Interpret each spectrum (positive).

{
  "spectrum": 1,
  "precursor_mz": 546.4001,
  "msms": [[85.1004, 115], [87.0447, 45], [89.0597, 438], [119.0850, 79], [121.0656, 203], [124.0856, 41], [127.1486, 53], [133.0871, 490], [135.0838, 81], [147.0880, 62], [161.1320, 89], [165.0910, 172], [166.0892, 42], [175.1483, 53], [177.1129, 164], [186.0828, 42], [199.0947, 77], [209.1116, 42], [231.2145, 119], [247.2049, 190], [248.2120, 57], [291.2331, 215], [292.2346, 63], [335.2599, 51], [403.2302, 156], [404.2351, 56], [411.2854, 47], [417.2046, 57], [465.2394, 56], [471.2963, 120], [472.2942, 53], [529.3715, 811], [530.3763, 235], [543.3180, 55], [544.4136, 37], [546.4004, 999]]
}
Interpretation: Tentatively CCCCCCCCCc1ccc(OCCOCCOCCOCCOCCOCCOCCO)cc1 or a related isomer (C29H52O8, [M+NH4]+). (p = 0.52). tR 384 s.
Candidates for C29H52O8 [M+NH4]+, with the chance of each: CCCCCCC(C)(C)c1ccc(OCCOCCOCCOCCOCCOCCOCCO)cc1 (0.21); CCCCCCCCCc1ccc(OCCOCCOCCOCCOCCOCCOCCO)cc1 (0.12); other (0.67)
Peak formulas, by exact mass: 85.1004 C6H13+; 87.0447 C4H7O2+; 119.0850 C9H11+; 127.1486 C9H19+; 161.1320 C12H17+; 165.0910 C10H13O2+; 175.1483 C13H19+; 247.2049 C17H27O+; 291.2331 C19H31O2+; 403.2302 C20H35O8+; 529.3715 C29H53O8+ (loss of NH3); 546.4004 C29H56NO8+ precursor

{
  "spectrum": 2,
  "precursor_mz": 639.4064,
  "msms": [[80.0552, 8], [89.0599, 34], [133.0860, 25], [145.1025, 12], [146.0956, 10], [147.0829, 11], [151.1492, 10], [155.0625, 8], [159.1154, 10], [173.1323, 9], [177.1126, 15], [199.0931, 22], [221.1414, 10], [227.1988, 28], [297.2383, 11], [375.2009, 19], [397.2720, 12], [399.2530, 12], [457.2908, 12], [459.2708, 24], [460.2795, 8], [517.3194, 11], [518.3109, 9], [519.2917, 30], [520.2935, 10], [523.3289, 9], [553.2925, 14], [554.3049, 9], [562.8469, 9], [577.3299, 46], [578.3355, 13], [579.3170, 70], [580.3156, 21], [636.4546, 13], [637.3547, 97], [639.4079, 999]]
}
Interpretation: Best ion formula, uncertain: C33H60NaO10+. This scan alone may not settle the call. tR 383 s.

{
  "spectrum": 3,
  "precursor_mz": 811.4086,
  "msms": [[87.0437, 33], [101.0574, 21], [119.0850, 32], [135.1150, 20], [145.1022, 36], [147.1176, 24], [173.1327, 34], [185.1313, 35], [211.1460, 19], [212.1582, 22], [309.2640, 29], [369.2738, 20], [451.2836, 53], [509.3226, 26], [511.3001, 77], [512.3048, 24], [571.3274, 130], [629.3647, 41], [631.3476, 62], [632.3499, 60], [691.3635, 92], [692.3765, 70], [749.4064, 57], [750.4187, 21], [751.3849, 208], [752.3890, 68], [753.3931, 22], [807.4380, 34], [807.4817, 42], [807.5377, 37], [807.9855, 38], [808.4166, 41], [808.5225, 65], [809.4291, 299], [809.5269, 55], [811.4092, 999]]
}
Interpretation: Best ion formula, uncertain: C41H63O16+. This scan alone may not settle the call. tR 387 s.

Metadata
Source: Homo sapiens
Instrument: maXis
Study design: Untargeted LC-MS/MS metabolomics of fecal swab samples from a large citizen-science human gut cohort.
Preparation in this study: Dry fecal swabs extracted in 90% ethanol, resuspended in 50% methanol; reverse-phase C18 LC, positive electrospray, qTOF (maXis).
Extract: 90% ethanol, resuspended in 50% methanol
Material: feces
Clinical group: unhealthy (not otherwise specified)
Title: AmericanGut3K dataset
Keywords: Fecal
Accession: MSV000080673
